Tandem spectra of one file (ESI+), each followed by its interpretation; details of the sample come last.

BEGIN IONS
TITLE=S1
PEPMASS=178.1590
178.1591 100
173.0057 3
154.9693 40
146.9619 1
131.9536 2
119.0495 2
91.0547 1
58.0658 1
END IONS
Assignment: Ion formula probably C12H20N+. This spectrum alone may not be enough to confirm it. It comes off at 433 s.

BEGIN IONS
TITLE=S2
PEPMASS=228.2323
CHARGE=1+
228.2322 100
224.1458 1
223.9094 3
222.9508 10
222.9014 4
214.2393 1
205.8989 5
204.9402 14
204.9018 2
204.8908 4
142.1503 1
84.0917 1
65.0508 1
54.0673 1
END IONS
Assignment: Reads as inorganic or metal-containing ion. It comes off at 278 s.

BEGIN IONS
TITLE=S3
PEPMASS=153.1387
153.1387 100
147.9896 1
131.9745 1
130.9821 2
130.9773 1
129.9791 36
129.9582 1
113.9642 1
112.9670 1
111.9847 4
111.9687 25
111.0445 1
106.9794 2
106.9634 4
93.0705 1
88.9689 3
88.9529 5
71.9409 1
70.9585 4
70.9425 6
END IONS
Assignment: Reads as inorganic or metal-containing ion. It comes off at 432 s.

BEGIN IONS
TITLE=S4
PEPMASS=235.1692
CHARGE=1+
235.1692 100 C15H23O2+ precursor
211.9400 3
211.8902 2
193.0844 1
179.1067 17 C11H15O2+
176.1431 2
144.9209 1
57.0705 5 C4H9+
53.9495 1
END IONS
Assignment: [M+H]+ of C15H22O2; best candidate, uncertain: 3,5-Ditert-butyl-4-hydroxybenzaldehyde, CC(C)(C)c1cc(C=O)cc(C(C)(C)C)c1O. It comes off at 244 s.
Possible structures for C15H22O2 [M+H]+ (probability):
  3,5-Ditert-butyl-4-hydroxybenzaldehyde, CC(C)(C)c1cc(C=O)cc(C(C)(C)C)c1O, p=0.52
  something else, p=0.48

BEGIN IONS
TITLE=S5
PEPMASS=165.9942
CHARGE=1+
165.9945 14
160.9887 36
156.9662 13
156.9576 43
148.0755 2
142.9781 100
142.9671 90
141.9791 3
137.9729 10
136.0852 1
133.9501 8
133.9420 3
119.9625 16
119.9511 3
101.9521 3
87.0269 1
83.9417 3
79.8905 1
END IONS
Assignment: Reads as inorganic or metal-containing ion. It comes off at 350 s.

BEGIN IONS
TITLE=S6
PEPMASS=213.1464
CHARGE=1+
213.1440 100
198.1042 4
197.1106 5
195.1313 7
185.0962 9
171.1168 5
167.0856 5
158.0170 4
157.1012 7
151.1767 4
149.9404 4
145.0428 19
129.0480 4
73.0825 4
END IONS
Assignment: No annotation. It comes off at 521 s.

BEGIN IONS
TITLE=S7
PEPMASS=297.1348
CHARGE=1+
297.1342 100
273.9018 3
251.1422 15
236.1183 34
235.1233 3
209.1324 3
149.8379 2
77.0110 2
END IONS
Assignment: Tentative formulas, best first: C16H17N4O2+ 0.87. The first would be C16H16N4O2 as [M+H]+. It comes off at 461 s.

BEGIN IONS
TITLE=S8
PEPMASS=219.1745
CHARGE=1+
219.1743 100 C15H23O+ precursor
213.9515 1
203.1430 10 C14H19O+
201.0544 1
196.9320 1
196.0215 4
191.1066 2
191.0701 2
177.0909 2
173.1324 1 C13H17+
173.0962 1
173.0054 4
159.1164 2 C12H15+
159.0805 1
145.1013 1 C11H13+
135.1168 1 C10H15+
121.1014 1 C9H13+
95.9804 1
91.1033 1
67.0547 1 C5H7+
64.0181 1
END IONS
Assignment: Ion formula probably C15H23O+. It comes off at 501 s.

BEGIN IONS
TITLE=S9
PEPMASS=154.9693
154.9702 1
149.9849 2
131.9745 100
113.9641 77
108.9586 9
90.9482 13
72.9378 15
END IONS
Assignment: Reads as inorganic or metal-containing ion. It comes off at 505 s.

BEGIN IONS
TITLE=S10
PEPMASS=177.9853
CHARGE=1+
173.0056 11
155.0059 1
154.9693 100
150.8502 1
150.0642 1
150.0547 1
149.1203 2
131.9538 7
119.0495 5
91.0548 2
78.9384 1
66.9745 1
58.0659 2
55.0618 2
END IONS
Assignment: Reads as inorganic or metal-containing ion. It comes off at 451 s.

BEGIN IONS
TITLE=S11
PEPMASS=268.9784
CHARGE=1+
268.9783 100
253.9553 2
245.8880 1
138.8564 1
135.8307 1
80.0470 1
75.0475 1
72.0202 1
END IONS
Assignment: Reads as inorganic or metal-containing ion. It comes off at 281 s.

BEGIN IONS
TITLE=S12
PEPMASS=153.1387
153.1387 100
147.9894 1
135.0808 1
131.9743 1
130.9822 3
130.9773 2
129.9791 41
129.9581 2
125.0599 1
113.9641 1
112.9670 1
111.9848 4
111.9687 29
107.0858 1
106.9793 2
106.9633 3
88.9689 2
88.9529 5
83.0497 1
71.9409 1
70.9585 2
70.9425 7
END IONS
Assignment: Reads as inorganic or metal-containing ion. It comes off at 381 s.

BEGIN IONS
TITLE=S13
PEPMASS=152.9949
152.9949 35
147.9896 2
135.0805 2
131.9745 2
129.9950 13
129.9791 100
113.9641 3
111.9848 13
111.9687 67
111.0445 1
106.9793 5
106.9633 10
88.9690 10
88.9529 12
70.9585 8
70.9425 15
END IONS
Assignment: Reads as inorganic or metal-containing ion. It comes off at 498 s.

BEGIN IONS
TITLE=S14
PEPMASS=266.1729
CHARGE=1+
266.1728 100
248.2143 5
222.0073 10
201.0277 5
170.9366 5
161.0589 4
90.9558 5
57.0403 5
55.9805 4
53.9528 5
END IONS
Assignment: Ion formula probably C13H25NNaO3+. Another ion of the same compound would help confirm this. It comes off at 542 s.

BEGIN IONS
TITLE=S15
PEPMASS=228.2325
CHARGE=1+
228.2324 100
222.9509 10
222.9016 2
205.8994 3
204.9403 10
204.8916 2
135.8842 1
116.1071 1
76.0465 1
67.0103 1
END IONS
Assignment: Reads as inorganic or metal-containing ion. It comes off at 328 s.

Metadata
Instrument: Orbitrap QExactive HF
Run type: blank
Data set: DOM Interlab-LCMS 2021 - lab15
Keywords: DOM, Interlab Study
